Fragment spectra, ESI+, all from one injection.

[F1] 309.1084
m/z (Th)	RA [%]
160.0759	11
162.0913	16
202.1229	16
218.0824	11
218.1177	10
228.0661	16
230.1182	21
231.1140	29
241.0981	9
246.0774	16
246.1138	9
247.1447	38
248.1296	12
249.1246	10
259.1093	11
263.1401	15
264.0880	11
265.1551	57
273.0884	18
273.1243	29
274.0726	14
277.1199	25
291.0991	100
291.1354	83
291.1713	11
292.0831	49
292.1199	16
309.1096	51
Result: Tentative composition C14H17N2O6+. Retention 3.3 min.

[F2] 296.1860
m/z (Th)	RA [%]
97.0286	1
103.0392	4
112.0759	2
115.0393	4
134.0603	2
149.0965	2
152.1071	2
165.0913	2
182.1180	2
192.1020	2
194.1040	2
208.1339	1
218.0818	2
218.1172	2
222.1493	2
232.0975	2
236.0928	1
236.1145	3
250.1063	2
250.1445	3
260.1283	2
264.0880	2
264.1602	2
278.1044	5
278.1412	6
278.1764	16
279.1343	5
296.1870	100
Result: Likely formula C16H25NO4 ([M+H]+, ion C16H26NO4+). Retention 3.3 min.
Annotated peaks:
296.1870 C16H26NO4+ (precursor)
278.1764 C16H24NO3+ (loss of H2O)
264.1602 C15H22NO3+ (loss of CH4O)
250.1445 C14H20NO3+ (loss of C2H6O)
222.1493 C13H20NO2+ (loss of C3H6O2)
218.1172 C13H16NO2+ (loss of C3H10O2)
208.1339 C12H18NO2+ (loss of C4H8O2)
192.1020 C11H14NO2+
182.1180 C10H16NO2+
165.0913 C10H13O2+
152.1071 C9H14NO+
149.0965 C10H13O+
134.0603 C8H8NO+
115.0393 C5H7O3+
112.0759 C6H10NO+
103.0392 C4H7O3+
97.0286 C5H5O2+

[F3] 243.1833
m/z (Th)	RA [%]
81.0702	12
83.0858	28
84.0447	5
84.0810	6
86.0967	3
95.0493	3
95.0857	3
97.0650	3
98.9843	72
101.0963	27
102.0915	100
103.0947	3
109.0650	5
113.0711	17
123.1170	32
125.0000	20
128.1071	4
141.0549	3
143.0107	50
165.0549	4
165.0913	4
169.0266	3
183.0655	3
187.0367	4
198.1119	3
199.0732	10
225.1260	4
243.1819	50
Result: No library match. No formula scored well. By mass alone: 123.1170 C9H15+, 113.0711 C5H9N2O+, 102.0915 C5H12NO+, 84.0810 C5H10N+, 83.0858 C6H11+, 81.0702 C6H9+. Retention 3.4 min.

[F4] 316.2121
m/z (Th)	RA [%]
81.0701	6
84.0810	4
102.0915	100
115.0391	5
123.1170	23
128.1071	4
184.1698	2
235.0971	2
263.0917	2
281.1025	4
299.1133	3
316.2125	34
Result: Likely formula C16H29NO5 ([M+H]+, ion C16H30NO5+). Retention 3.4 min.
Annotated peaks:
316.2125 C16H30NO5+ (precursor)
123.1170 C9H15+
115.0391 C5H7O3+
102.0915 C5H12NO+
84.0810 C5H10N+
81.0701 C6H9+

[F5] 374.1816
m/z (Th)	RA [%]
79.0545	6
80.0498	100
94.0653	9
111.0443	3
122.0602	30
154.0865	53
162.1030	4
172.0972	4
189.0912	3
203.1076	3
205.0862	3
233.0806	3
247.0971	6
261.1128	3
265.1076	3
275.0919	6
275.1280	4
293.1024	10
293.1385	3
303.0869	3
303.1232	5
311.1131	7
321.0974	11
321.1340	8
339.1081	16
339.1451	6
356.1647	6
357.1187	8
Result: Composition C17H28NO8+; not identified further. A better scan would help confirm this. Retention 3.4 min.
Annotated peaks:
339.1451 C17H23O7+ (loss of H2O + NH3)
321.1340 C17H21O6+ (loss of 2 H2O + NH3)
311.1131 C15H19O7+ (loss of C2H9NO)
303.1232 C17H19O5+ (loss of H9NO3)
293.1024 C15H17O6+ (loss of C2H11NO2)
275.1280 C16H19O4+ (loss of CH9NO4)
275.0919 C15H15O5+ (loss of C2H13NO3)
247.0971 C14H15O4+
154.0865 C8H12NO2+
79.0545 C6H7+

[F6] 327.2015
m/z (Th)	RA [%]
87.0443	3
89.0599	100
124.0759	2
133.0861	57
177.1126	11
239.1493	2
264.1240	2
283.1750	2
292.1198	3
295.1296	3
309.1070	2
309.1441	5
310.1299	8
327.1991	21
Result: [M+H]+ of C14H30O8; a weak lead is heptaethylene glycol, OCCOCCOCCOCCOCCOCCOCCO or something close to it. Retention 3.4 min.
Annotated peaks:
327.1991 C14H31O8+ (precursor)
177.1126 C8H17O4+
133.0861 C6H13O3+
89.0599 C4H9O2+
Structure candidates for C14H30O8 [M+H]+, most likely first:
heptaethylene glycol, OCCOCCOCCOCCOCCOCCOCCO (0.14)
none of these (0.86)

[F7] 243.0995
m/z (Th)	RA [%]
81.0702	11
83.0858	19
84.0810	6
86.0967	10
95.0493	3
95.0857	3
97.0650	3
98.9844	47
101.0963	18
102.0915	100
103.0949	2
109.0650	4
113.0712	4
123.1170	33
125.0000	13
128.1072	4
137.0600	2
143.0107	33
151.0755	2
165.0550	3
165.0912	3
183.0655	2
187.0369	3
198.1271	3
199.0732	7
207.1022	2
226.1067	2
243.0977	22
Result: Composition C8H20O6P+; not identified further. Class: Organic phosphoric acids and derivatives. A better scan would help confirm this. Retention 3.4 min.
Annotated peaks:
243.0977 C8H20O6P+ (precursor)
199.0732 C6H16O5P+ (loss of C2H4O)
143.0107 C2H8O5P+
125.0000 C2H6O4P+
101.0963 C6H13O+
98.9844 H4O4P+
83.0858 C6H11+
81.0702 C6H9+

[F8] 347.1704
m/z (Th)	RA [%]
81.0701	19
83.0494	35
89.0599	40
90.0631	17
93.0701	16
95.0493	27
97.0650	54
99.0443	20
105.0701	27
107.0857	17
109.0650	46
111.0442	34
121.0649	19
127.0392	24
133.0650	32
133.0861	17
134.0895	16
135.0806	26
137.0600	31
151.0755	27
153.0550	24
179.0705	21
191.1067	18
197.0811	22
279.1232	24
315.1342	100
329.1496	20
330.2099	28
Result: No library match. No formula scored well. By mass alone: 153.0550 C8H9O3+, 151.0755 C9H11O2+, 137.0600 C8H9O2+, 135.0806 C9H11O+, 133.0861 C6H13O3+, 127.0392 C6H7O3+, 121.0649 C8H9O+, 111.0442 C6H7O2+, 109.0650 C7H9O+, 107.0857 C8H11+, 105.0701 C8H9+, 99.0443 C5H7O2+, 97.0650 C6H9O+, 95.0493 C6H7O+, 93.0701 C7H9+, 89.0599 C4H9O2+, 83.0494 C5H7O+, 81.0701 C6H9+. Commonly read as 133.0861 (polyethylene glycol unit), 89.0599 (polyethylene glycol unit), though other structures fit. Retention 3.4 min.

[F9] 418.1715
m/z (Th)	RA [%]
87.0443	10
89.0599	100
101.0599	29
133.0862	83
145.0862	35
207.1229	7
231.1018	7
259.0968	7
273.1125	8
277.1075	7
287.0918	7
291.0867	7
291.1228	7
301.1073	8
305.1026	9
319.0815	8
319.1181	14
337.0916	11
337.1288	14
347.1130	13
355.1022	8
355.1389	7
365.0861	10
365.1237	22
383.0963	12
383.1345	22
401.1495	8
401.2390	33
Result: Likely formula C18H24O10 ([M+NH4]+, ion C18H28NO10+). Retention 3.4 min.
Annotated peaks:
383.1345 C18H23O9+ (loss of H2O + NH3)
365.1237 C18H21O8+ (loss of 2 H2O + NH3)
355.1389 C17H23O8+ (loss of CH5NO2)
355.1022 C16H19O9+ (loss of C2H9NO)
347.1130 C18H19O7+ (loss of H9NO3)
337.1288 C17H21O7+ (loss of CH7NO3)
337.0916 C16H17O8+ (loss of C2H11NO2)
319.1181 C17H19O6+ (loss of CH9NO4)
319.0815 C16H15O7+ (loss of C2H13NO3)
305.1026 C16H17O6+
301.1073 C17H17O5+
291.1228 C16H19O5+
291.0867 C15H15O6+
287.0918 C16H15O5+
277.1075 C15H17O5+
273.1125 C16H17O4+
259.0968 C15H15O4+
207.1229 C9H19O5+
145.0862 C7H13O3+
133.0862 C6H13O3+
101.0599 C5H9O2+
89.0599 C4H9O2+
87.0443 C4H7O2+

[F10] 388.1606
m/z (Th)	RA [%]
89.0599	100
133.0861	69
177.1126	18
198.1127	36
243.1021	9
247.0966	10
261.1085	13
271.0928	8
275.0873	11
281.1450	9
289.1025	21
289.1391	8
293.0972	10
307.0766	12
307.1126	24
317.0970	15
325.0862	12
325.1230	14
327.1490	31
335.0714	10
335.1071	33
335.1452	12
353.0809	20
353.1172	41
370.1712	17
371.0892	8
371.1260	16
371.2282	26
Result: Composition C17H26NO9+; not identified further. A better scan would help confirm this. Much of the strong signal is not assigned to this ion. Retention 3.5 min.

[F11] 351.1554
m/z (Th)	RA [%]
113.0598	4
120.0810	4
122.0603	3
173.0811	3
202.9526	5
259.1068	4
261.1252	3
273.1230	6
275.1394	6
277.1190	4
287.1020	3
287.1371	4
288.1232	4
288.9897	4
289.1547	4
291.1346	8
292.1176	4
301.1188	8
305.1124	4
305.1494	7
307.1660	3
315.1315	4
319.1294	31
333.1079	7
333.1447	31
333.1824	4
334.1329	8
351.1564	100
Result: Tentative composition C17H23N2O6+. Retention 3.5 min.
Annotated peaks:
351.1564 C17H23N2O6+ (precursor)
333.1447 C17H21N2O5+ (loss of H2O)
319.1294 C16H19N2O5+ (loss of CH4O)
307.1660 C16H23N2O4+ (loss of CO2)
305.1494 C16H21N2O4+ (loss of CH2O2)
301.1188 C16H17N2O4+ (loss of CH6O2)
292.1176 C15H18NO5+ (loss of C2H5NO)
291.1346 C15H19N2O4+ (loss of C2H4O2)
289.1547 C16H21N2O3+ (loss of CH2O3)
288.1232 C16H18NO4+ (loss of CH5NO2)
287.1371 C13H21NO6+•
277.1190 C14H17N2O4+ (loss of C3H6O2)
275.1394 C15H19N2O3+ (loss of C2H4O3)
273.1230 C15H17N2O3+ (loss of C2H6O3)
173.0811 C8H13O4+
122.0603 C7H8NO+
120.0810 C8H10N+
113.0598 C6H9O2+

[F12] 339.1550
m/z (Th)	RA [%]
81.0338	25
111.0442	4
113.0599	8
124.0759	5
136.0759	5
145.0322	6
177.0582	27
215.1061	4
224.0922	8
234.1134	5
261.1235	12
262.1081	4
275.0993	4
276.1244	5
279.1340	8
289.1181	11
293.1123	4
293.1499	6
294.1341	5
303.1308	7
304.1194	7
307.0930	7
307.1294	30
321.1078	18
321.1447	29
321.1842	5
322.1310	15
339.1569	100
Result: Tentative composition C16H23N2O6+. Retention 3.5 min.
Annotated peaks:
339.1569 C16H23N2O6+ (precursor)
321.1447 C16H21N2O5+ (loss of H2O)
307.1294 C15H19N2O5+ (loss of CH4O)
304.1194 C16H18NO5+ (loss of H2O + NH3)
294.1341 C15H20NO5+ (loss of CH3NO)
293.1499 C15H21N2O4+ (loss of CH2O2)
289.1181 C15H17N2O4+ (loss of CH6O2)
279.1340 C14H19N2O4+ (loss of C2H4O2)
276.1244 C15H18NO4+ (loss of CH5NO2)
262.1081 C14H16NO4+ (loss of C2H7NO2)
261.1235 C14H17N2O3+ (loss of C2H6O3)
234.1134 C13H16NO3+
224.0922 C11H14NO4+
215.1061 C14H15O2+
177.0582 C13H7N+•
136.0759 C8H10NO+
124.0759 C7H10NO+
113.0599 C6H9O2+
111.0442 C6H7O2+
81.0338 C5H5O+

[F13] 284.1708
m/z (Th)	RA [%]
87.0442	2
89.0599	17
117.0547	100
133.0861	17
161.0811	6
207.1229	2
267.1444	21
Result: Tentatively COC(=O)COCCOCCOCCOCCO (C11H22O7, [M+NH4]+). Class: Carboxylic acids and derivatives. Retention 3.6 min.
Annotated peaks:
267.1444 C11H23O7+ (loss of NH3)
133.0861 C6H13O3+
117.0547 C5H9O3+
89.0599 C4H9O2+
Structure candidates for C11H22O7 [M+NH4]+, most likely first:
COC(=O)COCCOCCOCCOCCO (0.69)
none of these (0.31)

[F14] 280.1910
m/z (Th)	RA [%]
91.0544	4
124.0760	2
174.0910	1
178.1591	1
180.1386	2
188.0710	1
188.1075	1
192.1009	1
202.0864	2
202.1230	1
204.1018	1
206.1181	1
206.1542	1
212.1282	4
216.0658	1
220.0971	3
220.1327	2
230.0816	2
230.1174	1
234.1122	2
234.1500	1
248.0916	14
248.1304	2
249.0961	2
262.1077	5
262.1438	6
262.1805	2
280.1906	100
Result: Tentative composition C16H26NO3+. A better scan would help confirm this. Retention 3.6 min.

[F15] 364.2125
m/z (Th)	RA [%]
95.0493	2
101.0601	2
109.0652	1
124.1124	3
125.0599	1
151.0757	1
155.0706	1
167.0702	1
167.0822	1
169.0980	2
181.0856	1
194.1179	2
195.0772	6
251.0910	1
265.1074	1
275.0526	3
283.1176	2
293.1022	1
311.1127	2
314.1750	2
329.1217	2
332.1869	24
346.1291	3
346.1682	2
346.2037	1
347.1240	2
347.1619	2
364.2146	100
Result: Likely formula C20H29NO5 ([M+H]+, ion C20H30NO5+). Retention 3.6 min.
Annotated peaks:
364.2146 C20H30NO5+ (precursor)
332.1869 C19H26NO4+ (loss of CH4O)
314.1750 C19H24NO3+ (loss of CH6O2)
265.1074 C14H17O5+ (loss of C6H13N)
251.0910 C13H15O5+
194.1179 C11H16NO2+
181.0856 C10H13O3+
167.0702 C9H11O3+
155.0706 C8H11O3+
151.0757 C9H11O2+
125.0599 C7H9O2+
124.1124 C8H14N+
109.0652 C7H9O+
101.0601 C5H9O2+
95.0493 C6H7O+

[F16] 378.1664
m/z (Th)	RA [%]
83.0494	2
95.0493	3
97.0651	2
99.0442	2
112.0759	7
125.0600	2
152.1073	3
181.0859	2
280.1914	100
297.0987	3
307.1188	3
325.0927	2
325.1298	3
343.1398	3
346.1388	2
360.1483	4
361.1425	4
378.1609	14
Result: Tentative composition C18H24N3O6+. This ion alone may not settle the call. Much of the strong signal is not assigned to this ion. Retention 3.6 min.

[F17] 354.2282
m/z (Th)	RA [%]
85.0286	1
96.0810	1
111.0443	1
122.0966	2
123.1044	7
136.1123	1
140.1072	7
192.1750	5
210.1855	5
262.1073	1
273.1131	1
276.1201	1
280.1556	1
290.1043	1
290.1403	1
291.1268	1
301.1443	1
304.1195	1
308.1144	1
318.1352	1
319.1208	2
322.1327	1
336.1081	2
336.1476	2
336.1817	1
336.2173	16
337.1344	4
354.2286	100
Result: Tentative composition C19H32NO5+. Retention 3.7 min.
Annotated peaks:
354.2286 C19H32NO5+ (precursor)
336.2173 C19H30NO4+ (loss of H2O)
280.1556 C15H22NO4+ (loss of C4H10O)
210.1855 C13H24NO+
192.1750 C13H22N+
140.1072 C8H14NO+
136.1123 C9H14N+
122.0966 C8H12N+
111.0443 C6H7O2+
96.0810 C6H10N+
85.0286 C4H5O2+

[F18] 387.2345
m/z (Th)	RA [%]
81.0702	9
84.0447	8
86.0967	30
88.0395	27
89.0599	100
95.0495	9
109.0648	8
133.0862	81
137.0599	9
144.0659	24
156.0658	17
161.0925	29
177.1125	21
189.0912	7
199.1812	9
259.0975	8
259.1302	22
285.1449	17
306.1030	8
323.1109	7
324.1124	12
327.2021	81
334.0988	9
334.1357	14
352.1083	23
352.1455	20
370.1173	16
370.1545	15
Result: Likely formula C15H31NO9 ([M+NH4]+, ion C15H35N2O9+). A better scan would help confirm this. Retention 3.7 min.
Annotated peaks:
327.2021 C14H31O8+ (loss of CH4N2O)
285.1449 C13H21N2O5+
199.1812 C11H23N2O+
189.0912 C12H13O2+
177.1125 C8H17O4+
161.0925 C6H13N2O3+
156.0658 C7H10NO3+
144.0659 C6H10NO3+
137.0599 C8H9O2+
133.0862 C6H13O3+
109.0648 C7H9O+
95.0495 C6H7O+
89.0599 C4H9O2+
88.0395 C3H6NO2+
86.0967 C5H12N+
84.0447 C4H6NO+
81.0702 C6H9+
Structure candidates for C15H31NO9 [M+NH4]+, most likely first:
NC(=O)OCCOCCOCCOCCOCCOCCOCCO (in silico) (0.15)
none of these (0.85)

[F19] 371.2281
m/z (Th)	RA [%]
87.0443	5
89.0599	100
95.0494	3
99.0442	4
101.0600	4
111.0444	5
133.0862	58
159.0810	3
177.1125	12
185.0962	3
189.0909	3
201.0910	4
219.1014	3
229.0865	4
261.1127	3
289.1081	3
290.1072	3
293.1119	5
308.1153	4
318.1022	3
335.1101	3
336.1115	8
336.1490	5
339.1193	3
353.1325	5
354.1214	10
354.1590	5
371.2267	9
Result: Tentatively Octaethylene glycol, OCCOCCOCCOCCOCCOCCOCCOCCO (C16H34O9, [M+H]+). Retention 3.7 min.
Annotated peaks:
371.2267 C16H35O9+ (precursor)
177.1125 C8H17O4+
133.0862 C6H13O3+
111.0444 C6H7O2+
99.0442 C5H7O2+
89.0599 C4H9O2+
87.0443 C4H7O2+
Structure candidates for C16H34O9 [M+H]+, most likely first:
Octaethylene glycol, OCCOCCOCCOCCOCCOCCOCCOCCO (0.64)
none of these (0.36)

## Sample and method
Acquired on: Q Exactive
Study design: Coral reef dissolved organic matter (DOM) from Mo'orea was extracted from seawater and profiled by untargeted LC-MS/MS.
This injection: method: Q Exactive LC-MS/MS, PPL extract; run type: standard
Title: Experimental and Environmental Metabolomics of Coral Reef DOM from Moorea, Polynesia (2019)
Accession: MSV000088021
